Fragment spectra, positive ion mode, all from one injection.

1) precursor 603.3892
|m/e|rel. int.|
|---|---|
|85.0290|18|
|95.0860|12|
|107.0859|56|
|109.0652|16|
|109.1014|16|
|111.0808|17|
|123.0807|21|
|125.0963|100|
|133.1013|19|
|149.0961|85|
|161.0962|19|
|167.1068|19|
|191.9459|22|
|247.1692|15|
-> Best ion formula, uncertain: C35H55O8+. RT 711 s.
Annotated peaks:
  247.1692 = C16H23O2+
  167.1068 = C10H15O2+
  161.0962 = C11H13O+
  149.0961 = C10H13O+
  133.1013 = C10H13+
  125.0963 = C8H13O+
  123.0807 = C8H11O+
  111.0808 = C7H11O+
  109.1014 = C8H13+
  109.0652 = C7H9O+
  107.0859 = C8H11+
  95.0860 = C7H11+
  85.0290 = C4H5O2+

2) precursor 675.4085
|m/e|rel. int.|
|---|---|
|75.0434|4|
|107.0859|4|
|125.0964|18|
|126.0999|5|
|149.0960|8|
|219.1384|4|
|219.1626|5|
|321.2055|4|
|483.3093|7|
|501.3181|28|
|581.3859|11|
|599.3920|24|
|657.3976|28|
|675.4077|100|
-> Best ion formula, uncertain: C36H60NaO10+. RT 716 s.
Annotated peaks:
  675.4077 = C36H60NaO10+ precursor
  657.3976 = C36H58NaO9+ loss of H2O
  599.3920 = C34H56NaO7+ loss of C2H4O3
  581.3859 = C36H53O6+ loss of H7NaO4
  501.3181 = C28H46NaO6+
  483.3093 = C28H44NaO5+
  321.2055 = C19H29O4+
  219.1384 = C14H19O2+
  149.0960 = C10H13O+
  125.0964 = C8H13O+
  107.0859 = C8H11+
  75.0434 = C3H7O2+

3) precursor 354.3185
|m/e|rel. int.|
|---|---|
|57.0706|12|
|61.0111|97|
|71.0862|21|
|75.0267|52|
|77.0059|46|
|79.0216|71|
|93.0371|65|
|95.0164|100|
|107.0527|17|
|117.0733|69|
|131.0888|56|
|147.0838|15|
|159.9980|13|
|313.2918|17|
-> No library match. No formula scored well. RT 733 s.

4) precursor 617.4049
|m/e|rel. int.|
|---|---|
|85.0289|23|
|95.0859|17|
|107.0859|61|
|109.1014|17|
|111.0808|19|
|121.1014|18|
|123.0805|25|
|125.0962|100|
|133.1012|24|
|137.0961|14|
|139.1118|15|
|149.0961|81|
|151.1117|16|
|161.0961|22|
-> Best ion formula, uncertain: C36H57O8+. RT 741 s.
Annotated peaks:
  161.0961 = C11H13O+
  151.1117 = C10H15O+
  149.0961 = C10H13O+
  139.1118 = C9H15O+
  137.0961 = C9H13O+
  133.1012 = C10H13+
  125.0962 = C8H13O+
  123.0805 = C8H11O+
  121.1014 = C9H13+
  111.0808 = C7H11O+
  109.1014 = C8H13+
  107.0859 = C8H11+
  95.0859 = C7H11+
  85.0289 = C4H5O2+

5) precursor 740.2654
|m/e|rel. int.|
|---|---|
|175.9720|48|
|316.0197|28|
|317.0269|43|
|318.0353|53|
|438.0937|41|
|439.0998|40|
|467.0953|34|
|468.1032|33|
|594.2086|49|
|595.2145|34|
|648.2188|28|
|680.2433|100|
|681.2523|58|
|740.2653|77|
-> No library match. Candidate ion formulas, none certain: C27H52NO18P2+ 0.15. Precursor loses C6H10O4 to 594.2086. RT 749 s.

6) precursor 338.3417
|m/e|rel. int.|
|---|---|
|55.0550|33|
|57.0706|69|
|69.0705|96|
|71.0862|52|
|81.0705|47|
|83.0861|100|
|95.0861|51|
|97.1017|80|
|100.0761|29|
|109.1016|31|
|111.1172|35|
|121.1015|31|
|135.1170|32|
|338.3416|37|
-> Likely formula C22H43NO ([M+H]+, ion C22H44NO+). Class: Fatty Acyls. RT 752 s.
Annotated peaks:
  338.3416 = C22H44NO+ precursor
  135.1170 = C10H15+
  121.1015 = C9H13+
  111.1172 = C8H15+
  109.1016 = C8H13+
  100.0761 = C5H10NO+
  97.1017 = C7H13+
  95.0861 = C7H11+
  83.0861 = C6H11+
  81.0705 = C6H9+
  71.0862 = C5H11+
  69.0705 = C5H9+
  57.0706 = C4H9+
  55.0550 = C4H7+

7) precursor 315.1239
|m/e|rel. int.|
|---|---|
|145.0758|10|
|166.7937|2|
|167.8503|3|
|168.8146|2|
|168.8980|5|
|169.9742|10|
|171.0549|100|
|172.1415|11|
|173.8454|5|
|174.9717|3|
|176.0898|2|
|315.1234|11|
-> Likely formula C19H14N4O ([M+H]+, ion C19H15N4O+). A better scan would help confirm this. RT 759 s.
Annotated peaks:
  315.1234 = C19H15N4O+ precursor
  171.0549 = C10H7N2O+
  145.0758 = C9H9N2+
Chance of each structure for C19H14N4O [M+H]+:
  1,3-di(quinolin-6-yl)urea, O=C(Nc1ccc2ncccc2c1)Nc1ccc2ncccc2c1 (36%)
  1,3-di(quinolin-8-yl)urea, O=C(Nc1cccc2cccnc12)Nc1cccc2cccnc12 (6%)
  1,3-di(isoquinolin-5-yl)urea, O=C(Nc1cccc2cnccc12)Nc1cccc2cnccc12 (3%)
  1,3-di(quinolin-5-yl)urea, O=C(Nc1cccc2ncccc12)Nc1cccc2ncccc12 (3%)
  none of these (52%)

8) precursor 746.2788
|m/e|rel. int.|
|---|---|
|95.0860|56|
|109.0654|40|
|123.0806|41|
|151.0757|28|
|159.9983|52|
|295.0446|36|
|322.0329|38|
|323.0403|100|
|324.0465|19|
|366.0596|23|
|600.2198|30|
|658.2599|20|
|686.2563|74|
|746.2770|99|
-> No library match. No formula scored well. Fragments with one fitting formula: 151.0757 C9H11O2+, 123.0806 C8H11O+, 109.0654 C7H9O+, 95.0860 C7H11+. RT 770 s.

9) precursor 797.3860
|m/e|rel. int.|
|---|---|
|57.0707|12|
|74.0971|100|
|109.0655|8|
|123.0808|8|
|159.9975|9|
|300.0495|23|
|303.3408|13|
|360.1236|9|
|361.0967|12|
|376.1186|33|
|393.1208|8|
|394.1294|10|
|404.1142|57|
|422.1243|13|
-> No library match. No formula scored well. Fragments with one fitting formula: 123.0808 C8H11O+. RT 775 s.

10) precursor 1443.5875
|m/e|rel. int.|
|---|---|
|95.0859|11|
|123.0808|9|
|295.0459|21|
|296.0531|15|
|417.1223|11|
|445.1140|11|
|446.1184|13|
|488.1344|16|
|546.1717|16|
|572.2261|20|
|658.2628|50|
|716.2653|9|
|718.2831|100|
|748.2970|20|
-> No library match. No formula scored well. Fragments with one fitting formula: 123.0808 C8H11O+, 95.0859 C7H11+. RT 777 s.

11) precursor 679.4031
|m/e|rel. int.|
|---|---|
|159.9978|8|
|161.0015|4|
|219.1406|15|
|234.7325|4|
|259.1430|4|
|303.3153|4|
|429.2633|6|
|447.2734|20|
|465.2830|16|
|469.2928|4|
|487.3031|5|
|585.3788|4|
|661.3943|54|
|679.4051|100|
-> Tentatively Monensin B, COC(C(C)C(=O)O)C(C)C1OC2(CCC(C)(C3CCC(C)(C4OC(C5OC(O)(CO)C(C)CC5C)CC4C)O3)O2)CC(O)C1C or a related isomer (C35H60O11, [M+Na]+). Class: Fatty Acyls. RT 777 s.
Annotated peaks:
  679.4051 = C35H60NaO11+ precursor
  661.3943 = C35H58NaO10+ loss of H2O
  585.3788 = C35H53O7+ loss of H7NaO4
  487.3031 = C27H44NaO6+
  469.2928 = C27H42NaO5+
  465.2830 = C24H42NaO7+
Chance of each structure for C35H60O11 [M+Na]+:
  Monensin B, COC(C(C)C(=O)O)C(C)C1OC2(CCC(C)(C3CCC(C)(C4OC(C5OC(O)(CO)C(C)CC5C)CC4C)O3)O2)CC(O)C1C (42%)
  none of these (58%)

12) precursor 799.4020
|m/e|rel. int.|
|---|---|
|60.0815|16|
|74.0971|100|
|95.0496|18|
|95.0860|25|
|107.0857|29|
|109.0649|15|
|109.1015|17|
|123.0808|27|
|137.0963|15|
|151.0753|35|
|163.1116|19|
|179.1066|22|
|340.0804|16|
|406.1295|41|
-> Best ion formula, uncertain: C42H59N2O13+. RT 781 s.
Annotated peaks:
  406.1295 = C23H20NO6+
  179.1066 = C11H15O2+
  163.1116 = C11H15O+
  151.0753 = C9H11O2+
  137.0963 = C9H13O+
  123.0808 = C8H11O+
  109.1015 = C8H13+
  109.0649 = C7H9O+
  107.0857 = C8H11+
  95.0860 = C7H11+
  95.0496 = C6H7O+
  74.0971 = C4H12N+
  60.0815 = C3H10N+

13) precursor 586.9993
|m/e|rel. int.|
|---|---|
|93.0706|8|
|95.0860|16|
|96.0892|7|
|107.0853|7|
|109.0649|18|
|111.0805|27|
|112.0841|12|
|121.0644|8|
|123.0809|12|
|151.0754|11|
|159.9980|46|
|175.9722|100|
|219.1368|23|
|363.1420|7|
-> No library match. No formula scored well. Fragments with one fitting formula: 151.0754 C9H11O2+, 123.0809 C8H11O+, 111.0805 C7H11O+, 109.0649 C7H9O+, 107.0853 C8H11+, 95.0860 C7H11+. RT 784 s.

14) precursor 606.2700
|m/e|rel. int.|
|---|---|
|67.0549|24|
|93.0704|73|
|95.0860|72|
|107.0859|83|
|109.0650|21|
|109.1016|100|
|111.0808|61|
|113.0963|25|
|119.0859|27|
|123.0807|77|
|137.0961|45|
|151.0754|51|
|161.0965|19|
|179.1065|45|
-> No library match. Candidate ion formulas, none certain: C34H40NO9+ 0.57. Under C34H40NO9+: main product ions: 179.1065 C11H15O2+, 161.0965 C11H13O+, 151.0754 C9H11O2+, 137.0961 C9H13O+, 123.0807 C8H11O+, 119.0859 C9H11+, 113.0963 C7H13O+, 111.0808 C7H11O+, 109.1016 C8H13+, 109.0650 C7H9O+, 107.0859 C8H11+, 95.0860 C7H11+, 93.0704 C7H9+, 67.0549 C5H7+. RT 786 s.

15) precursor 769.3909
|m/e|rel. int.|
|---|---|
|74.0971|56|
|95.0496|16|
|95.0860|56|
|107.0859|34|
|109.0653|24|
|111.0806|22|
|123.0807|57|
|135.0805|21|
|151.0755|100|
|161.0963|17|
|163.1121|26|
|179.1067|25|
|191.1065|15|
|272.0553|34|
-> Tentatively CCCNCc1c2c(O)c3c(O)c(C)c4c(c3c1O)C(=O)C(C)(OC=CC(OC)C(C)C(OC(C)=O)C(C)C(O)C(C)C(O)C(C)C=CC=C(C)C(=O)N2)O4 or a related isomer (C41H56N2O12, [M+H]+). RT 786 s.
Annotated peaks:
  272.0553 = C14H10NO5+
  191.1065 = C12H15O2+
  179.1067 = C11H15O2+
  163.1121 = C11H15O+
  161.0963 = C11H13O+
  151.0755 = C9H11O2+
  135.0805 = C9H11O+
  123.0807 = C8H11O+
  111.0806 = C7H11O+
  109.0653 = C7H9O+
  107.0859 = C8H11+
  95.0860 = C7H11+
  95.0496 = C6H7O+
  74.0971 = C4H12N+
Chance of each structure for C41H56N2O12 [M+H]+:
  CCN(CC)C(=O)COc1cc2c(O)c3c(O)c(C)c4c(c13)C(=O)C(C)(OC=CC(OC)C(C)C(O)C(C)C(O)C(C)C(O)C(C)C=CC=C(C)C(=O)N2)O4 (29%)
  CCCNCc1c2c(O)c3c(O)c(C)c4c(c3c1O)C(=O)C(C)(OC=CC(OC)C(C)C(OC(C)=O)C(C)C(O)C(C)C(O)C(C)C=CC=C(C)C(=O)N2)O4 (7%)
  none of these (64%)

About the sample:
Mass spectrometer: Q Exactive HF
Preparation in this study: Mixture of known natural product standards analysed on a Q Exactive HF with DDA MS/MS or all-ion fragmentation.
Study design: A mixture of known natural products was analysed to compare data-dependent MS/MS acquisition with all-ion fragmentation on the same instrument. The runs differ only in acquisition mode.
Method: data dependent acquisition MS/MS (DDA), Q Exactive HF
Run type: standard
Material: mixture of known natural products
Title: DDA MS/MS and AIF of a mixture of known Natural Products.
Keywords: DDA, AIF, Natural Products
Repository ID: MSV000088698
